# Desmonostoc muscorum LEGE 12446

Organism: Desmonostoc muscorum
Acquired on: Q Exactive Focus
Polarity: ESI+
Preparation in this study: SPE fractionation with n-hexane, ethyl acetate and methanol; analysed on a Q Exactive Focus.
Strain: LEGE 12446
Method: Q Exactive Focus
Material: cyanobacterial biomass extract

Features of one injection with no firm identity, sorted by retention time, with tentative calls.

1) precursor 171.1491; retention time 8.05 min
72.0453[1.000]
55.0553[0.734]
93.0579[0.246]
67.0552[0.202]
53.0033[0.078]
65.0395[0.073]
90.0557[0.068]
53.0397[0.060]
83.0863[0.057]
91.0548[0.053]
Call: [M+H]+ of C9H18N2O; best candidate, uncertain: 3-Cyclohexyl-1,1-dimethylurea, CN(C)C(=O)NC1CCCCC1. Estimated probability 0.52.
Structure candidates for C9H18N2O [M+H]+, most likely first: 3-Cyclohexyl-1,1-dimethylurea, CN(C)C(=O)NC1CCCCC1: 52%; none of these: 48%
Peak assignments: 53.0033 C3HO+; 53.0397 C4H5+; 55.0553 C4H7+; 65.0395 C5H5+; 67.0552 C5H7+; 72.0453 C3H6NO+ loss of C6H13N; 83.0863 C6H11+ loss of C3H8N2O; 91.0548 C7H7+ loss of C2H12N2O; 93.0579 C6H7N+•

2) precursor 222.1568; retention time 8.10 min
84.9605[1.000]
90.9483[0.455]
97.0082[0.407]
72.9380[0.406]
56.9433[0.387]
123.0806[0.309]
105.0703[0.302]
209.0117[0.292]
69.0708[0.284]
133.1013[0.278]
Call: Low-mass fragments fit 69.0708 C5H9+.

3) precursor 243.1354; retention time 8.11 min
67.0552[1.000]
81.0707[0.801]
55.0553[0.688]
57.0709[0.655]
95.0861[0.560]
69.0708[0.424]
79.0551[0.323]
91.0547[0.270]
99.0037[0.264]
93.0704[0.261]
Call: Low-mass fragments fit 95.0861 C7H11+, 93.0704 C7H9+, 91.0547 C7H7+, 81.0707 C6H9+, 79.0551 C6H7+, 69.0708 C5H9+, 67.0552 C5H7+.

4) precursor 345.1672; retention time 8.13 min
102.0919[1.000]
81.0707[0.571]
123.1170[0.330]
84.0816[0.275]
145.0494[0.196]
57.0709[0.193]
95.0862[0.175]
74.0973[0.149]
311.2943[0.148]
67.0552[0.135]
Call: Low-mass fragments fit 123.1170 C9H15+, 102.0919 C5H12NO+, 95.0862 C7H11+, 84.0816 C5H10N+, 81.0707 C6H9+, 74.0973 C4H12N+, 67.0552 C5H7+.

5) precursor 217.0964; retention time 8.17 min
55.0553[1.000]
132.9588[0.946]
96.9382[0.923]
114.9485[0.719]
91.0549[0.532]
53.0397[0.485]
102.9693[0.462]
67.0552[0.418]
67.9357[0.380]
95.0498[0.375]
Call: Low-mass fragments fit 95.0498 C6H7O+, 91.0549 C7H7+.

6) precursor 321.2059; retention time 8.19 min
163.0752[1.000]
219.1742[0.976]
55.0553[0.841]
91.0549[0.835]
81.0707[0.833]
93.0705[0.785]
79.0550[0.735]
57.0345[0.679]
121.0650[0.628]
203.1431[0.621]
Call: Composition C19H29O4+; not identified further. Estimated probability 1.00.
Peak assignments: 55.0553 C4H7+; 57.0345 C3H5O+; 79.0550 C6H7+; 81.0707 C6H9+; 91.0549 C7H7+; 93.0705 C7H9+; 121.0650 C8H9O+

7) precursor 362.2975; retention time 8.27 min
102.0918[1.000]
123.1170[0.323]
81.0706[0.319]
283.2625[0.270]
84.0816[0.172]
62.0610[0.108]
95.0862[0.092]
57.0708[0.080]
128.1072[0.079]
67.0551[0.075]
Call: Low-mass fragments fit 123.1170 C9H15+, 102.0918 C5H12NO+, 95.0862 C7H11+, 84.0816 C5H10N+, 81.0706 C6H9+, 67.0551 C5H7+.

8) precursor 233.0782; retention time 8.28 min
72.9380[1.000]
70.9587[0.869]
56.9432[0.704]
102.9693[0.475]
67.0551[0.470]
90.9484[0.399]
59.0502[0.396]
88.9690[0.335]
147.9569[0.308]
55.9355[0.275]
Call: Likely formula C11H14O4 ([M+Na]+, ion C11H14NaO4+). Much of the strong signal is not assigned to this ion.

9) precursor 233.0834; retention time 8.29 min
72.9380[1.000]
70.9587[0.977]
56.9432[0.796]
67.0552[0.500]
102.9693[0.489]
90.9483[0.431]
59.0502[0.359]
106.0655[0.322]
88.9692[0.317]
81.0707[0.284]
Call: Likely iron adduct ion: FeC9H21O3+. Estimated probability 0.85.

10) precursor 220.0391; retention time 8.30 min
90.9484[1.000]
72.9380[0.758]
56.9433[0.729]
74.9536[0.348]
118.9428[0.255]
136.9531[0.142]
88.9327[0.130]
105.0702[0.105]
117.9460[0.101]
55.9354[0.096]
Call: Reads as inorganic or metal-containing ion. Estimated probability 0.80.

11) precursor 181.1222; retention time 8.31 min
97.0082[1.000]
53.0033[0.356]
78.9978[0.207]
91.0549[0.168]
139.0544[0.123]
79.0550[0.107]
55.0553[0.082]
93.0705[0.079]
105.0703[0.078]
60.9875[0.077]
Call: Likely formula C11H16O2 ([M+H]+, ion C11H17O2+). Much of the strong signal is not assigned to this ion.

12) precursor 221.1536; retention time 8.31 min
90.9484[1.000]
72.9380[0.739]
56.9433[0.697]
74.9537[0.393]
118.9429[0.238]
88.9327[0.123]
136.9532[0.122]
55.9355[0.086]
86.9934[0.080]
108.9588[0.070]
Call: Tentative composition C14H21O2+. Much of the strong signal is not assigned to this ion.

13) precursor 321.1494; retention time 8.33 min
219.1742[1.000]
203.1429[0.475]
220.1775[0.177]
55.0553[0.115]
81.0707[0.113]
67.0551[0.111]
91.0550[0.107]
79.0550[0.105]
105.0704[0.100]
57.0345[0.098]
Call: Low-mass fragments fit 105.0704 C8H9+, 91.0550 C7H7+, 81.0707 C6H9+, 79.0550 C6H7+, 67.0551 C5H7+.

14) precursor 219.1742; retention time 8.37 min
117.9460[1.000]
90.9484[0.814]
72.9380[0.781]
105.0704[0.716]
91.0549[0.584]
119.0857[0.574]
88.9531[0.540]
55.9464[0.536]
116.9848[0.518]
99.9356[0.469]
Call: Composition C15H23O+; not identified further. Much of the strong signal is not assigned to this ion.

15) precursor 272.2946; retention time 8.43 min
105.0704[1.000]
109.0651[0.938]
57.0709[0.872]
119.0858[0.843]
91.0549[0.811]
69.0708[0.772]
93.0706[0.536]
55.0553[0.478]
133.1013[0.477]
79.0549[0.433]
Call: Tentative composition C17H38NO+. The call may need more than this one scan.

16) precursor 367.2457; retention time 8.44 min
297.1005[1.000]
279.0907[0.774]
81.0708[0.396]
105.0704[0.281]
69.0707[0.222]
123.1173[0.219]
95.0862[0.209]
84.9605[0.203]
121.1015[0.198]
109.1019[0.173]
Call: Low-mass fragments fit 123.1173 C9H15+, 121.1015 C9H13+, 109.1019 C8H13+, 105.0704 C8H9+, 95.0862 C7H11+, 81.0708 C6H9+, 69.0707 C5H9+.

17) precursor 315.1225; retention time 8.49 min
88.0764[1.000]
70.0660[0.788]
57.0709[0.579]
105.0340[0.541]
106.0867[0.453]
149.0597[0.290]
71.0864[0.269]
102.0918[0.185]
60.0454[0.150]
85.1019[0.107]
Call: Low-mass fragments fit 106.0867 C4H12NO2+, 102.0918 C5H12NO+, 88.0764 C4H10NO+, 85.1019 C6H13+, 71.0864 C5H11+, 70.0660 C4H8N+.

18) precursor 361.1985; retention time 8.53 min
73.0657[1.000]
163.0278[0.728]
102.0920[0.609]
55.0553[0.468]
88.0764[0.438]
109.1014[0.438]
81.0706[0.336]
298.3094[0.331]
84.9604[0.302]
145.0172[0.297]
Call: Low-mass fragments fit 109.1014 C8H13+, 102.0920 C5H12NO+, 88.0764 C4H10NO+, 81.0706 C6H9+, 73.0657 C4H9O+.

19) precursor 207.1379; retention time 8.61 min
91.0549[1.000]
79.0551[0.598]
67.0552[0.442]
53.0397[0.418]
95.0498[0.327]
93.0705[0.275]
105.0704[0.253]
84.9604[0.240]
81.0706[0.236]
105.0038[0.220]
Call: Likely formula C13H18O2 ([M+H]+, ion C13H19O2+). Estimated probability 0.88.
Peak assignments: 53.0397 C4H5+; 67.0552 C5H7+; 79.0551 C6H7+; 81.0706 C6H9+; 91.0549 C7H7+; 93.0705 C7H9+; 95.0498 C6H7O+; 105.0704 C8H9+

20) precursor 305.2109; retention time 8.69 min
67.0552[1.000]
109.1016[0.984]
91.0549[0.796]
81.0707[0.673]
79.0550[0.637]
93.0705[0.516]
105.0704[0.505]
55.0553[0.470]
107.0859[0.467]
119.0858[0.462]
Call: Likely formula C19H28O3 ([M+H]+, ion C19H29O3+). Estimated probability 0.82.
Peak assignments: 55.0553 C4H7+; 67.0552 C5H7+; 79.0550 C6H7+; 81.0707 C6H9+; 91.0549 C7H7+; 93.0705 C7H9+; 105.0704 C8H9+; 107.0859 C8H11+; 109.1016 C8H13+; 119.0858 C9H11+

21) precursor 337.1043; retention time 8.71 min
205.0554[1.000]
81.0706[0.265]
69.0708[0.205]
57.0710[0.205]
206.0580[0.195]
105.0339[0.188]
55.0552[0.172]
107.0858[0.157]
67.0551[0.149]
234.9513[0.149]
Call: Tentative composition C15H22KO6+. Estimated probability 0.53.
Peak assignments: 55.0552 C4H7+; 57.0710 C4H9+; 67.0551 C5H7+; 69.0708 C5H9+; 81.0706 C6H9+; 105.0339 C7H5O+; 107.0858 C8H11+

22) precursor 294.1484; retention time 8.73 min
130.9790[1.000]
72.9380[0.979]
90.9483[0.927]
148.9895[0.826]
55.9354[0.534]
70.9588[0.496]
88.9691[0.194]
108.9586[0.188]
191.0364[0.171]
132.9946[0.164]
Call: Likely iron adduct ion: FeC13H29NONa+. Estimated probability 0.71.

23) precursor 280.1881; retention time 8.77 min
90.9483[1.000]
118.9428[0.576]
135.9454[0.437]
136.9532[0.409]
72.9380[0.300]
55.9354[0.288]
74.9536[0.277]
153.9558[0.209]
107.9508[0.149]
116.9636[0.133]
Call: Unknown.

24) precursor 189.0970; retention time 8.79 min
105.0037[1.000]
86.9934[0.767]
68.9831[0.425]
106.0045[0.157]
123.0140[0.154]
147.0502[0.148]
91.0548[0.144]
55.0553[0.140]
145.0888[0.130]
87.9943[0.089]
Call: Neutral losses: C3H6 to 147.0502.

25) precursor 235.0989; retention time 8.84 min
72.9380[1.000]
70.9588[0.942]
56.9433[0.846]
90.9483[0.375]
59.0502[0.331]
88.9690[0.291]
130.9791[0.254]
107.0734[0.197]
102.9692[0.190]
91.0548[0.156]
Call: Likely iron adduct ion: FeC9H23O3+. Estimated probability 0.78.

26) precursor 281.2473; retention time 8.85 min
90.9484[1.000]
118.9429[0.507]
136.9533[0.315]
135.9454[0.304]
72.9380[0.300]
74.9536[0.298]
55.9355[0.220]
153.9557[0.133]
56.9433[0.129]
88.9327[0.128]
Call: Tentative composition C18H33O2+. Much of the strong signal is not assigned to this ion.

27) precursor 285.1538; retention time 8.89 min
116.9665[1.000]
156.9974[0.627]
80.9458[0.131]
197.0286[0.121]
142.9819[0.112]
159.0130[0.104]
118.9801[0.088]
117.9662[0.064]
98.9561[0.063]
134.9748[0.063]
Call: Unassigned.

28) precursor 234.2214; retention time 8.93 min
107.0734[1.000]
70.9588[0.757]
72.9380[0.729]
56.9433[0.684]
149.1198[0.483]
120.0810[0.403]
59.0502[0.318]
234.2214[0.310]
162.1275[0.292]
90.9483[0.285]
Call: Likely formula C16H27N ([M+H]+, ion C16H28N+). Much of the strong signal is not assigned to this ion.

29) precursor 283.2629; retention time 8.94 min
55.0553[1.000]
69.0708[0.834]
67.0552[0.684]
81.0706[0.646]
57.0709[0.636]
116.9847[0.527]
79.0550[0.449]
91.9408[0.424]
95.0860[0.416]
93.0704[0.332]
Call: Likely formula C18H34O2 ([M+H]+, ion C18H35O2+). Estimated probability 0.80.
Peak assignments: 55.0553 C4H7+; 57.0709 C4H9+; 67.0552 C5H7+; 69.0708 C5H9+; 79.0550 C6H7+; 81.0706 C6H9+; 93.0704 C7H9+; 95.0860 C7H11+

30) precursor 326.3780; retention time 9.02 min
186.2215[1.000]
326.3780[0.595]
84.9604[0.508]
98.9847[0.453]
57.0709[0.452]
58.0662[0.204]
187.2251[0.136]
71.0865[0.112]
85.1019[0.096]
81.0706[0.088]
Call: Low-mass fragments fit 85.1019 C6H13+, 81.0706 C6H9+, 71.0865 C5H11+.

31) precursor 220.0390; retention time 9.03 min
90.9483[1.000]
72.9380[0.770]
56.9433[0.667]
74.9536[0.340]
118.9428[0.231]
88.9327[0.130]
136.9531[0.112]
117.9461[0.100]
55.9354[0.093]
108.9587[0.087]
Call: Reads as inorganic or metal-containing ion. Estimated probability 0.80.

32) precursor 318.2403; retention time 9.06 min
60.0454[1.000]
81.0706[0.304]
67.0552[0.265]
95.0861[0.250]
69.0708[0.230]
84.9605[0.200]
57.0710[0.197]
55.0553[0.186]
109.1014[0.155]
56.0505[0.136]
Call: Low-mass fragments fit 109.1014 C8H13+, 95.0861 C7H11+, 81.0706 C6H9+, 69.0708 C5H9+, 67.0552 C5H7+.

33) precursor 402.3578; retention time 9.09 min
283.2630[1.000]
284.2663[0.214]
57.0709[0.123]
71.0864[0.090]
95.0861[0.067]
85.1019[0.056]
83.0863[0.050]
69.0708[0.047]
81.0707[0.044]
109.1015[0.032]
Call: Composition C23H48NO4+; not identified further.

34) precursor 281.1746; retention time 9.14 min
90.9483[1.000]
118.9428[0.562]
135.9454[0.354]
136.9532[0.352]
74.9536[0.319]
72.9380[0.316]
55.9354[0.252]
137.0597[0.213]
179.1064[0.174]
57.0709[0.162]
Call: Tentative composition C16H25O4+. Much of the strong signal is not assigned to this ion.
